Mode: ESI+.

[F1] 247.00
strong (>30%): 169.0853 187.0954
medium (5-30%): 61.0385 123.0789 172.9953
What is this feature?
Reads as inorganic or metal-containing ion. A better scan would help confirm this. tR 5.7 min.

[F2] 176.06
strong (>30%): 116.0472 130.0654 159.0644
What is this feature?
Reads as inorganic or metal-containing ion. A better scan would help confirm this. tR 5.7 min.

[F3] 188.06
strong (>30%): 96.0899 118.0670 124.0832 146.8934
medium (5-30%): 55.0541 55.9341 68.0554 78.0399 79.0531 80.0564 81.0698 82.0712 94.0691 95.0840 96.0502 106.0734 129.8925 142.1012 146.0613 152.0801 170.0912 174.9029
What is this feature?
Reads as inorganic or metal-containing ion. A better scan would help confirm this. tR 5.7 min.

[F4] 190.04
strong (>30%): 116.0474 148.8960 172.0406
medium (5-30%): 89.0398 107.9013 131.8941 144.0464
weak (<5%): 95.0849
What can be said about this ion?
Reads as inorganic or metal-containing ion. A better scan would help confirm this. tR 5.7 min.

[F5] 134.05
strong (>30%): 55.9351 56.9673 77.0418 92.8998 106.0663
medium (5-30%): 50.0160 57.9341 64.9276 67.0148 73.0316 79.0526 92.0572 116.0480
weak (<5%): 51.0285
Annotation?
Reads as inorganic or metal-containing ion. A better scan would help confirm this. tR 5.7 min.

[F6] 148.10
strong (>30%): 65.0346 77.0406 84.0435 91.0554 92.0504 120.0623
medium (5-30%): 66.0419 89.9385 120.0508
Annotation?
Reads as inorganic or metal-containing ion. A better scan would help confirm this. tR 5.7 min.

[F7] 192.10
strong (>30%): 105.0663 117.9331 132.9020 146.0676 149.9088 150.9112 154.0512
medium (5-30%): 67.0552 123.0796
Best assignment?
Reads as inorganic or metal-containing ion. A better scan would help confirm this. tR 5.7 min.

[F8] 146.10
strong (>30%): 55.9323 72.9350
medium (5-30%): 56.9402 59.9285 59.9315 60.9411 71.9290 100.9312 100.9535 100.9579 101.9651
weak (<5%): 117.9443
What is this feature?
Reads as inorganic or metal-containing ion. tR 5.7 min.

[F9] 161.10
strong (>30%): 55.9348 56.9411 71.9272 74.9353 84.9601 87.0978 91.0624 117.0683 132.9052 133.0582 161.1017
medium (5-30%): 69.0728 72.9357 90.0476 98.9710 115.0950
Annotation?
Reads as inorganic or metal-containing ion. A better scan would help confirm this. tR 5.7 min.

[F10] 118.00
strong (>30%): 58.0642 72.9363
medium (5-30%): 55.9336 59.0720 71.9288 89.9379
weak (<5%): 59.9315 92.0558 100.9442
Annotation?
Reads as inorganic or metal-containing ion. tR 5.7 min.

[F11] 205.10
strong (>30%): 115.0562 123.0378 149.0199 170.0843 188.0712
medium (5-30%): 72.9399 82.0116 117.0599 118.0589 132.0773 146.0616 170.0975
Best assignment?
Reads as inorganic or metal-containing ion. A better scan would help confirm this. tR 5.7 min.

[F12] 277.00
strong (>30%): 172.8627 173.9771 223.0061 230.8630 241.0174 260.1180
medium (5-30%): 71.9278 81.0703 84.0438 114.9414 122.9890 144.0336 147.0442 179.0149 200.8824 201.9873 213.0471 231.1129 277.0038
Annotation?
Reads as inorganic or metal-containing ion. A better scan would help confirm this. tR 5.7 min.

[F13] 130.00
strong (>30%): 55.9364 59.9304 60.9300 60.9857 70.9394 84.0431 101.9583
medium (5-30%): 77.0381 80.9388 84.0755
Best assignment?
Reads as inorganic or metal-containing ion. tR 5.7 min.

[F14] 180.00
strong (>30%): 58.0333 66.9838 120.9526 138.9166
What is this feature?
Reads as inorganic or metal-containing ion. A better scan would help confirm this. tR 5.7 min.

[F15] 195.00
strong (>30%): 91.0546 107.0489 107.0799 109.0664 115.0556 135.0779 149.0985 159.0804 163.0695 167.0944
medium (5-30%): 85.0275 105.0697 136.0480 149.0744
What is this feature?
No formula scored well. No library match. tR 5.7 min.

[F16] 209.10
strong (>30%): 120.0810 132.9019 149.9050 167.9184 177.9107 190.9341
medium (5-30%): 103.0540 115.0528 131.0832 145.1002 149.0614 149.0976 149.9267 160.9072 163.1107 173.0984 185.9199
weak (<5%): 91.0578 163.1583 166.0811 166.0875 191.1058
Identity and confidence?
Reads as inorganic or metal-containing ion. A better scan would help confirm this. tR 5.7 min.

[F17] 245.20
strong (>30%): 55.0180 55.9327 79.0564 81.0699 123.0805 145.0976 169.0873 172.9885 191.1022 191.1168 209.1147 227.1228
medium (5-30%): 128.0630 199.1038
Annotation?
Reads as inorganic or metal-containing ion. A better scan would help confirm this. tR 5.7 min.

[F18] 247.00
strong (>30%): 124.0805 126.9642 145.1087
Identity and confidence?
Reads as inorganic or metal-containing ion. A better scan would help confirm this. tR 5.7 min.

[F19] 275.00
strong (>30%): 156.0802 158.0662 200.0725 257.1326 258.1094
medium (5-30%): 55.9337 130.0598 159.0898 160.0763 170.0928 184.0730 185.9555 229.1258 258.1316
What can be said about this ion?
Reads as inorganic or metal-containing ion. A better scan would help confirm this. tR 5.7 min.

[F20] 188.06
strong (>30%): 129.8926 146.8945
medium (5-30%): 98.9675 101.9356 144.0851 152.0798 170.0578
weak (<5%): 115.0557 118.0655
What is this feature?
Reads as inorganic or metal-containing ion. tR 5.7 min.

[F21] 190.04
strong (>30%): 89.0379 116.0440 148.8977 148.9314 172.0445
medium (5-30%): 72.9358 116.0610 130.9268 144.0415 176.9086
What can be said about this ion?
Reads as inorganic or metal-containing ion. A better scan would help confirm this. tR 5.8 min.

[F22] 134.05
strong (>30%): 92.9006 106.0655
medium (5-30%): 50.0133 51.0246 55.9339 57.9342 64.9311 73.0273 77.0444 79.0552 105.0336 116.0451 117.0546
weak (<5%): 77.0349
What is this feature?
Reads as inorganic or metal-containing ion. A better scan would help confirm this. tR 5.8 min.

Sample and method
Source: Mus musculus
Instrument: ABI Sciex 5600 TripleTOF
Preparation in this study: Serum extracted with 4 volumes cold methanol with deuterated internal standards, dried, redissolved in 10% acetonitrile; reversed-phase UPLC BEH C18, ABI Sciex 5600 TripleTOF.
Sample metadata: material: serum; genotype: Ahr heterozygous (Ahr+/-); treatment: none (chow diet); chromatography: Reversed phase; ACQUITY UPLC BEH C18 (100 x 2.1mm,1.7um)
Data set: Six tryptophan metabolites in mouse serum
